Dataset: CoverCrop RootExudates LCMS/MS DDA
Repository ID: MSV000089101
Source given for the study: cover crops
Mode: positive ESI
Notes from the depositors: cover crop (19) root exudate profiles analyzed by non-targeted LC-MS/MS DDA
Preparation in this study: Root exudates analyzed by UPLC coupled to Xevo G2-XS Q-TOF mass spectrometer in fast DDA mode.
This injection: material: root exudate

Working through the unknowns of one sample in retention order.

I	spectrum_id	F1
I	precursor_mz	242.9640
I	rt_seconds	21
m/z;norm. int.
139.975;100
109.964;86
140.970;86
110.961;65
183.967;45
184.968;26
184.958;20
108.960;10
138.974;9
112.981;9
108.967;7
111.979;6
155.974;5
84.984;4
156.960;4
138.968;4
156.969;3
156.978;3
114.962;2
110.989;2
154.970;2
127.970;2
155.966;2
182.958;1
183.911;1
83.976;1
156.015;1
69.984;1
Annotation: Reads as inorganic or metal-containing ion.

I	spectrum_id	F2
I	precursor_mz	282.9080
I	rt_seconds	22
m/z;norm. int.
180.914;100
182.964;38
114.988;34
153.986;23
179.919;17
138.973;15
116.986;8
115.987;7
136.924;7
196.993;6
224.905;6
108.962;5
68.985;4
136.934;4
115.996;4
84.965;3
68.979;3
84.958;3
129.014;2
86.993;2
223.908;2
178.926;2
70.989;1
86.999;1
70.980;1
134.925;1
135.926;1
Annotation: Reads as inorganic or metal-containing ion.

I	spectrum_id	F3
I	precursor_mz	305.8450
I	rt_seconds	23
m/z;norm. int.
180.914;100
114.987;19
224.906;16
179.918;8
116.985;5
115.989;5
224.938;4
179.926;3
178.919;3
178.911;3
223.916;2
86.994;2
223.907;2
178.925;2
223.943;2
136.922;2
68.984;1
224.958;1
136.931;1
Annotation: Reads as inorganic or metal-containing ion.

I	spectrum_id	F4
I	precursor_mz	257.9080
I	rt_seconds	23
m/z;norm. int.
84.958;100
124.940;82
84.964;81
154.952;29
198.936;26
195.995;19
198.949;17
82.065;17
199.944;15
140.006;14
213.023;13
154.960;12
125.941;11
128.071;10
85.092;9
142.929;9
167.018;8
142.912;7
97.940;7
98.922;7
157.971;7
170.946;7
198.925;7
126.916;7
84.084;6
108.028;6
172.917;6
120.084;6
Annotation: Reads as inorganic or metal-containing ion.

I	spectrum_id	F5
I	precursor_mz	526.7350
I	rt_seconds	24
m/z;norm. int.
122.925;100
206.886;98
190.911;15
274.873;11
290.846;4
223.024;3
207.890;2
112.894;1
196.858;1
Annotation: Reads as inorganic or metal-containing ion.

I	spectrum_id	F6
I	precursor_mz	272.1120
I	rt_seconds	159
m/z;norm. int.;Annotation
111.045;100;C6H7O2+
128.072;47;C6H10NO2+
96.046;37;C5H6NO+
172.061;35;C7H10NO4+
254.144;12;
83.055;11;
126.062;11;
112.049;9;
126.056;6;C6H8NO2+
96.054;6;
110.102;6;
83.085;5;C6H11+
129.077;5;
208.112;5;
143.049;4;C10H7O+
149.072;4;
227.085;4;
158.048;4;
254.132;3;
152.109;3;
84.043;3;
97.072;3;
114.091;3;
174.059;3;
154.056;3;
215.060;3;
111.107;3;
113.026;3;
Annotation: Tentative composition C12H18NO6+.

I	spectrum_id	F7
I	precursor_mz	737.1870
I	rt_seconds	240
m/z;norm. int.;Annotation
287.055;100;C15H11O6+
127.038;26;C6H7O3+
271.083;13;C12H15O7+
288.065;9;
145.047;8;
253.073;7;C12H13O6+
415.125;6;C18H23O11+
187.057;5;
271.092;5;
97.034;5;
361.127;4;
307.014;4;
186.095;3;
289.094;3;
215.058;3;
705.585;3;
737.192;3;precursor
395.070;3;
85.030;3;
637.103;3;
205.076;3;
719.313;3;
281.706;3;
610.117;3;
715.825;3;
205.048;3;
506.104;3;
643.390;3;
Annotation: Ion formula C33H37O19+; adduct and structure open. This scan alone may not settle the call.

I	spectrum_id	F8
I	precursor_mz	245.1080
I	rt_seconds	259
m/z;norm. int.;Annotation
97.102;100;C7H13+
79.056;50;
83.084;47;
125.095;37;
107.085;36;
81.070;25;C6H9+
107.092;18;
91.053;18;C7H7+
55.054;16;C4H7+
125.104;16;
81.076;16;
117.072;15;C6H13S+
105.073;10;C5H13S+
69.070;10;C5H9+
93.068;9;
83.050;9;C5H7O+
111.083;9;
57.033;9;C3H5O+
77.040;8;C6H5+
67.054;8;C5H7+
101.061;6;C5H9O2+
98.103;6;
153.093;5;
204.194;5;
108.099;5;
69.076;5;
84.085;4;
93.077;4;
Annotation: Tentative composition C9H17N4O2S+. This scan alone may not settle the call.
Candidates for C9H16N4O2S [M+H]+, with the chance of each: 8-(5-sulfanylidene-2H-tetrazol-1-yl)octanoic acid, O=C(O)CCCCCCCn1[nH]nnc1=S: 0.24; other: 0.76

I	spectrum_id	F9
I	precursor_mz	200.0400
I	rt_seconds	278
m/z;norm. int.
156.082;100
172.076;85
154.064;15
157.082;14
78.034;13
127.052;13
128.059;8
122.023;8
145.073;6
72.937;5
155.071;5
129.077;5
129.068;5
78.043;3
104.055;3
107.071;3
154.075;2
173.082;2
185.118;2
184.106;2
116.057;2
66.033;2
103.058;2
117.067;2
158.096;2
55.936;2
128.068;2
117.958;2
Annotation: Likely calcium adduct ion: CaC5H12N4S+.

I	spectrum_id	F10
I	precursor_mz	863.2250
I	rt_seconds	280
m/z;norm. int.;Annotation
287.055;100;C15H11O6+
145.052;28;
287.069;16;C19H11O3+
271.082;11;C12H15O7+
416.128;11;
127.039;10;C6H7O3+
127.047;9;
290.096;9;
253.086;8;C16H13O3+
600.553;7;
397.103;7;
601.225;7;
433.144;7;C29H21O4+
528.396;6;
855.399;6;
187.062;6;
289.082;6;
253.069;5;C12H13O6+
295.088;5;
343.130;5;C23H19O3+
433.124;5;
735.777;5;
750.281;5;
831.372;5;
800.187;5;
823.754;5;
817.186;4;C37H37O21+
663.342;4;
Annotation: Tentative composition C39H43O22+.
Candidates for C39H43O22 [M]+, with the chance of each: O=C(OCC1OC(OCC2OC(Oc3cc4c(O)cc(O)cc4[o+]c3-c3ccc(O)c(O)c3)C(OC3OCC(O)C(O)C3O)C(O)C2O)C(O)C(O)C1O)c1ccc(O)cc1: 0.13; other: 0.87

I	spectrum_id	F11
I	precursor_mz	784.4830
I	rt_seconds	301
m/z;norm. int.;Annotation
133.086;100;C6H13O3+
784.490;68;precursor
177.112;60;C8H17O4+
767.457;45;C34H71O18+
767.484;43;
768.473;35;
133.093;18;
219.125;12;
265.165;11;C12H25O6+
353.209;10;C23H29O3+
89.062;10;
266.170;8;
309.186;8;C21H25O2+
131.071;8;C6H11O3+
777.331;8;
221.148;8;
87.048;8;
353.234;8;C20H33O5+
175.090;7;
459.247;7;
397.237;6;C25H33O4+
221.136;6;
432.275;5;
573.338;5;
529.333;4;
776.759;4;
267.196;4;C16H27O3+
699.639;4;
Annotation: Tentatively HO-PEG17-OH, OCCOCCOCCOCCOCCOCCOCCOCCOCCOCCOCCOCCOCCOCCOCCOCCOCCO or a related isomer (C34H70O18, [M+NH4]+).
Candidates for C34H70O18 [M+NH4]+, with the chance of each: HO-PEG17-OH, OCCOCCOCCOCCOCCOCCOCCOCCOCCOCCOCCOCCOCCOCCOCCOCCOCCO: 0.31; other: 0.69

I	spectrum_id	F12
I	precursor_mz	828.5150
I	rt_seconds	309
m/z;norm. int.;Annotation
828.518;100;precursor
811.491;77;C36H75O19+
133.085;34;C6H13O3+
177.111;25;C8H17O4+
133.094;21;
812.492;17;
89.058;11;C4H9O2+
177.121;10;
221.138;7;C10H21O5+
219.125;5;
89.066;5;
87.045;5;C4H7O2+
265.170;4;
309.201;4;
812.534;4;
353.223;4;C27H29+
175.094;4;
397.235;3;C25H33O4+
131.067;3;
265.180;3;
705.439;3;
131.076;3;
265.159;3;
113.064;3;
529.318;2;
571.371;2;
398.244;2;
503.307;2;
Annotation: [M+NH4]+ of C36H74O19; best candidate, uncertain: OCCOCCOCCOCCOCCOCCOCCOCCOCCOCCOCCOCCOCCOCCOCCOCCOCCOCCO. Class: Organooxygen compounds.
Candidates for C36H74O19 [M+NH4]+, with the chance of each: OCCOCCOCCOCCOCCOCCOCCOCCOCCOCCOCCOCCOCCOCCOCCOCCOCCOCCO: 0.59; other: 0.41

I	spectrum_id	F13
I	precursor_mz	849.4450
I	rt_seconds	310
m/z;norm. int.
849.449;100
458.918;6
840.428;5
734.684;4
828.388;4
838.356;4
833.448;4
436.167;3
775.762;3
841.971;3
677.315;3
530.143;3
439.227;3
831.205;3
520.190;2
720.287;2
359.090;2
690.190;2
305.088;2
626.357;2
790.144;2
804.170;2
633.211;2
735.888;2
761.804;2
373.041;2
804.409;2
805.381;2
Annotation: Tentative composition C36H74KO19+. Another ion of the same compound would help confirm this.

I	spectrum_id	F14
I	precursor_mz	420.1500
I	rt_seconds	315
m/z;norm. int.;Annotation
229.044;100;
207.065;98;C11H11O4+
149.024;45;C8H5O3+
265.107;40;C14H17O5+
229.055;37;C6H13O9+
149.032;14;
216.110;12;
363.176;9;
379.213;8;
171.006;7;
284.162;6;
333.224;6;
215.053;6;C9H11O6+
345.172;6;
229.069;6;C10H13O6+
255.052;6;C11H11O7+
305.112;6;
363.191;6;
171.019;5;
304.024;5;
296.167;5;
242.136;5;
90.063;5;
170.998;5;
200.127;5;C10H18NO3+
352.986;5;
168.083;4;
360.166;4;
Annotation: Tentative composition C17H26NO11+.

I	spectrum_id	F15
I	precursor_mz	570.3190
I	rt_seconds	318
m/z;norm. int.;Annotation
184.074;100;C5H15NO4P+
104.110;84;
534.321;35;
452.238;26;
516.315;19;
534.294;17;C29H45NO6P+
413.210;16;C21H34O6P+
412.210;14;C17H35NO8P+
552.322;12;
394.209;11;
552.340;11;
535.321;8;
394.188;8;
553.337;8;
453.237;7;C24H38O6P+
405.143;7;
395.157;7;
253.138;6;
485.170;6;
185.080;6;C9H13O4+
412.197;6;
452.317;6;
437.180;5;
413.227;5;C18H38O8P+
506.329;5;
534.089;5;
518.238;4;
474.102;4;
Annotation: Ion C29H49NO8P+, likely [M+H]+ of C29H48NO8P; structure open. Class: Glycerophospholipids.

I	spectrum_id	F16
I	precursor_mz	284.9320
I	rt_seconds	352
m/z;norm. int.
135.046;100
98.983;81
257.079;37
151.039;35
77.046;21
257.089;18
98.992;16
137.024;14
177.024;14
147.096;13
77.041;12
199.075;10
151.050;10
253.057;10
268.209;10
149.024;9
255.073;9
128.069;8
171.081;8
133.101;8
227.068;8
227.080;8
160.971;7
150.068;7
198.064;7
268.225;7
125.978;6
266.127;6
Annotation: Reads as inorganic or metal-containing ion. This scan alone may not settle the call.

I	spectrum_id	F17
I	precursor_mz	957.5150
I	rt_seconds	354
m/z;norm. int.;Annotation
437.342;100;C30H45O2+
455.355;64;C30H47O3+
631.383;59;C36H55O9+
439.360;45;C30H47O2+
613.372;44;C36H53O8+
438.348;35;
419.332;23;C30H43O+
456.361;19;
421.341;19;
147.071;18;
245.191;16;C17H25O+
457.373;16;
614.383;15;
473.354;15;
615.382;14;
812.436;13;
632.388;13;
793.448;13;
811.459;12;C46H67O12+
615.401;12;C29H59O13+
632.406;11;
219.183;10;
305.088;10;C12H17O9+
323.107;10;C23H15O2+
408.343;10;
419.318;10;C26H43O4+
235.177;10;
339.089;10;C19H15O6+
Annotation: Tentative composition C48H77O19+.

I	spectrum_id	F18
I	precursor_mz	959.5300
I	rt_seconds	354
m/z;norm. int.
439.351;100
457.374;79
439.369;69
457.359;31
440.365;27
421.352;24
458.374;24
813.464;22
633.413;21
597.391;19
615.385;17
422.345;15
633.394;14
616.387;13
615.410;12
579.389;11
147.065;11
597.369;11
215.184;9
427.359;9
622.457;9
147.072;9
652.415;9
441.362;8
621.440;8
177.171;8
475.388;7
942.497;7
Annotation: Tentative composition C48H79O19+. The call may need more than this one scan. Some main peaks are unassigned, so the spectrum may be mixed.

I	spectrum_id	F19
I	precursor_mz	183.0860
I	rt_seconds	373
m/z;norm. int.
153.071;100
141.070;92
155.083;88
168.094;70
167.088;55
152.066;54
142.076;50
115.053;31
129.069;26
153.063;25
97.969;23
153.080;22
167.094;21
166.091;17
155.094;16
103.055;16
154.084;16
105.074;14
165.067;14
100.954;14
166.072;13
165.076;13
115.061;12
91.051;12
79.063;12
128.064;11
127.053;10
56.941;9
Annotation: Tentative composition C6H15O6+. Some main peaks are unassigned, so the spectrum may be mixed.
